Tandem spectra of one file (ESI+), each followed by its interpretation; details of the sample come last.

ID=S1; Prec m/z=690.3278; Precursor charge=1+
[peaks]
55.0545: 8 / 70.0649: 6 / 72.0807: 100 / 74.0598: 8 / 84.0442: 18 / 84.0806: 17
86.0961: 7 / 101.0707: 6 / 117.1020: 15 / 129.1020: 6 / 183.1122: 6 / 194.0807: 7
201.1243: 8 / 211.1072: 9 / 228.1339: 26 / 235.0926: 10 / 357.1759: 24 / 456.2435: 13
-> By mass alone: 129.1020 C6H13N2O+, 117.1020 C5H13N2O+, 101.0707 C4H9N2O+, 86.0961 C5H12N+, 84.0806 C5H10N+, 84.0442 C4H6NO+, 74.0598 C3H8NO+, 72.0807 C4H10N+, 70.0649 C4H8N+, 55.0545 C4H7+. Possible markers: 84.0806 (lysine or pipecolate immonium), 84.0442 (glutamate or glutamine fragment). No formula scored well. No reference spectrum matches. RT = 2.0 min

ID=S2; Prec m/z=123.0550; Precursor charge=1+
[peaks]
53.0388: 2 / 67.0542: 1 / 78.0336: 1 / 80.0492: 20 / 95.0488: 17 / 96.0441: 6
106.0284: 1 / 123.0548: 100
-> Likely Nicotinamide, NC(=O)c1cccnc1 (C6H6N2O, [M+H]+). Likely class: Pyridines and derivatives. RT = 2.1 min.
Fragment ions: 123.0548: precursor; 106.0284: C6H4NO+ (NH3 lost); 96.0441: C5H6NO+ (HCN lost); 80.0492: C5H6N+ (HNCO lost); 78.0336: C5H4N+ (CH3NO lost); 67.0542: C5H7+ (CN2O lost); 53.0388: C4H5+ (C2H2N2O lost)
Candidates for C6H6N2O [M+H]+, with the chance of each: Nicotinamide, NC(=O)c1cccnc1: 0.82; none of these: 0.18

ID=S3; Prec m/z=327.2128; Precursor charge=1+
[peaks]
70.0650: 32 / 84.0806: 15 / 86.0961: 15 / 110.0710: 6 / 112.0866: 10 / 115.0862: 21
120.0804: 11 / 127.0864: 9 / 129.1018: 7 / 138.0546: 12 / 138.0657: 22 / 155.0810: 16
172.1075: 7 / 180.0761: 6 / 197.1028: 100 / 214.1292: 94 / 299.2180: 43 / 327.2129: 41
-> Precursor loses CO to 299.2180. By mass alone: 172.1075 C7H14N3O2+, 138.0657 C6H8N3O+, 127.0864 C6H11N2O+, 120.0804 C8H10N+, 115.0862 C5H11N2O+, 112.0866 C5H10N3+, 110.0710 C5H8N3+, 86.0961 C5H12N+, 84.0806 C5H10N+, 70.0650 C4H8N+. Possible markers: 86.0961 (leucine or isoleucine immonium), 70.0650 (proline immonium). Formula candidates: C14H27N6O3+ (100% of fragment height). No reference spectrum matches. RT = 2.2 min

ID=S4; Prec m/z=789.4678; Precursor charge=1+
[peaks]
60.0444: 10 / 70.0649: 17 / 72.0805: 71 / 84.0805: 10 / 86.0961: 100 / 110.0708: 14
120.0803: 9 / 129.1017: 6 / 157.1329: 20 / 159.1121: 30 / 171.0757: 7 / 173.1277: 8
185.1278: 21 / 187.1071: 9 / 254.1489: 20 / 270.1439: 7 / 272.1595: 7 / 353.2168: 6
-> C35H65N8O12+; most likely C35H64N8O12 as [M+H]+. No structure assigned. This scan alone may not settle the call. RT = 2.4 min.
Fragment ions: 272.1595: C12H22N3O4+; 270.1439: C12H20N3O4+; 254.1489: C12H20N3O3+; 187.1071: C8H15N2O3+; 185.1278: C9H17N2O2+; 173.1277: C8H17N2O2+; 171.0757: C7H11N2O3+; 159.1121: C7H15N2O2+; 157.1329: C8H17N2O+; 129.1017: C6H13N2O+; 120.0803: C8H10N+; 110.0708: C5H8N3+; 86.0961: C5H12N+; 84.0805: C5H10N+; 72.0805: C4H10N+; 70.0649: C4H8N+; 60.0444: C2H6NO+
Candidates for C35H64N8O12 [M+H]+, with the chance of each: CC(C)CC(N)C(=O)NC(C)C(=O)NC(CO)C(=O)NC(C(=O)NC(CO)C(=O)NC(C(=O)NC(C(=O)NC(CC(C)C)C(=O)O)C(C)C)C(C)O)C(C)C: 0.40; none of these: 0.60

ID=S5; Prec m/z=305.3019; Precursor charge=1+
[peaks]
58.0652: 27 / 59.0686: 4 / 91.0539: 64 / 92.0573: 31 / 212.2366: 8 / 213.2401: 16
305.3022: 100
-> [M]+ of C21H38N: Benzododecinium, CCCCCCCCCCCC[N+](C)(C)Cc1ccccc1, or an isomer much like it. Likely class: Benzene and substituted derivatives. The selected precursor is its M+1 isotope peak. RT = 2.9 min

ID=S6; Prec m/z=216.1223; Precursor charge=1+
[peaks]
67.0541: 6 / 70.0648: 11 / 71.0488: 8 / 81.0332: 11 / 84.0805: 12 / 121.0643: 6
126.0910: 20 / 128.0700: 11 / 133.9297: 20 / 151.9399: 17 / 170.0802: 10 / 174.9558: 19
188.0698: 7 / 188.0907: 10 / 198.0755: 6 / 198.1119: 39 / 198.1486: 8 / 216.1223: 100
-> Ion formula probably C10H18NO4+. RT = 3.5 min.
Fragment ions: 216.1223: precursor; 198.1119: C10H16NO3+ (H2O lost); 188.0907: C8H14NO4+ (C2H4 lost); 170.0802: C8H12NO3+ (C2H6O lost); 128.0700: C6H10NO2+ (C4H8O2 lost); 126.0910: C7H12NO+ (C3H6O3 lost); 121.0643: C8H9O+ (C2H9NO3 lost); 84.0805: C5H10N+; 81.0332: C5H5O+; 71.0488: C4H7O+; 70.0648: C4H8N+; 67.0541: C5H7+

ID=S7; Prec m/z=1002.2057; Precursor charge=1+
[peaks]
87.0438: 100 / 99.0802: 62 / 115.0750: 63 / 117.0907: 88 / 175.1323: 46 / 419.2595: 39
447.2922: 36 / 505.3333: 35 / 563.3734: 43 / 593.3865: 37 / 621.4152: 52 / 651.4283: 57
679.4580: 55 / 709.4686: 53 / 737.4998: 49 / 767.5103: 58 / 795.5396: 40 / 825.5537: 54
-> By mass alone: 117.0907 C6H13O2+, 115.0750 C6H11O2+, 99.0802 C6H11O+, 87.0438 C4H7O2+. No formula scored well. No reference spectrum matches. RT = 3.9 min

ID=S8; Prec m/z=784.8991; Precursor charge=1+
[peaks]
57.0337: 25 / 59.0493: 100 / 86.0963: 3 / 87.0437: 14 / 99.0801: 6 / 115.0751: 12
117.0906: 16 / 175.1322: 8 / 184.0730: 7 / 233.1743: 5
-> By mass alone: 117.0906 C6H13O2+, 115.0751 C6H11O2+, 99.0801 C6H11O+, 87.0437 C4H7O2+, 59.0493 C3H7O+, 57.0337 C3H5O+. No formula scored well. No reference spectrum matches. RT = 4.5 min

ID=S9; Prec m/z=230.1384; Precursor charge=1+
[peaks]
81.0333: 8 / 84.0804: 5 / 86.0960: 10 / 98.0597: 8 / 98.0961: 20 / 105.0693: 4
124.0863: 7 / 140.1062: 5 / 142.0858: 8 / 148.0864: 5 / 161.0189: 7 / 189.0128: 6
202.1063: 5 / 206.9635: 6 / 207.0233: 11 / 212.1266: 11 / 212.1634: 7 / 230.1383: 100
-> Ion formula probably C11H20NO4+. RT = 6.0 min.
Fragment ions: 230.1383: precursor; 212.1266: C11H18NO3+ (H2O lost); 202.1063: C9H16NO4+ (C2H4 lost); 142.0858: C7H12NO2+ (C4H8O2 lost); 140.1062: C8H14NO+ (C3H6O3 lost); 105.0693: C8H9+; 98.0961: C6H12N+; 98.0597: C5H8NO+; 86.0960: C5H12N+; 84.0804: C5H10N+; 81.0333: C5H5O+

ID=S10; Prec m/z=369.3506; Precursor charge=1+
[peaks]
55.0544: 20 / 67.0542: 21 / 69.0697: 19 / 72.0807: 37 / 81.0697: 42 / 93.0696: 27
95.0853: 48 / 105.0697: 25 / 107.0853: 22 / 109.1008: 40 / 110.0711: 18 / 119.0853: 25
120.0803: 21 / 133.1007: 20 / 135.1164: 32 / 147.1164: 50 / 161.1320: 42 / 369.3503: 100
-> By mass alone: 161.1320 C12H17+, 147.1164 C11H15+, 135.1164 C10H15+, 133.1007 C10H13+, 120.0803 C8H10N+, 119.0853 C9H11+, 110.0711 C5H8N3+, 109.1008 C8H13+, 107.0853 C8H11+, 105.0697 C8H9+, 95.0853 C7H11+, 93.0696 C7H9+, 81.0697 C6H9+, 72.0807 C4H10N+, 69.0697 C5H9+, 67.0542 C5H7+, 55.0544 C4H7+. Possible markers: 120.0803 (phenylalanine immonium), 110.0711 (histidine immonium). No formula scored well. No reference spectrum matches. RT = 6.2 min

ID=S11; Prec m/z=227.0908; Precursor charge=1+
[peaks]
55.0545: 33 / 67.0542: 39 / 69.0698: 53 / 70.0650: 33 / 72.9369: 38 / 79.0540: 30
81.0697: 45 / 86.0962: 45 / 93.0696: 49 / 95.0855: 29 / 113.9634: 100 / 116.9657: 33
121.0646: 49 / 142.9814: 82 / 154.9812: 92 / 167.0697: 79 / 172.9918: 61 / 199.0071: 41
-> Precursor loses C2H4O2 to 167.0697. By mass alone: 121.0646 C8H9O+, 95.0855 C7H11+, 93.0696 C7H9+, 81.0697 C6H9+, 79.0540 C6H7+, 70.0650 C4H8N+, 69.0698 C5H9+, 67.0542 C5H7+, 55.0545 C4H7+. Possible markers: 70.0650 (proline immonium). No formula scored well. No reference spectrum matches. RT = 6.8 min

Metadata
Sample origin: Mus musculus
MS platform: Q Exactive
Preparation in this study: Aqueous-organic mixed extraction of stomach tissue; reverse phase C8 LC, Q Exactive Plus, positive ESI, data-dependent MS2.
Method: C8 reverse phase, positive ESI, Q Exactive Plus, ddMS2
Material: stomach tissue
Data set: Mice GIMap Stomach Positive
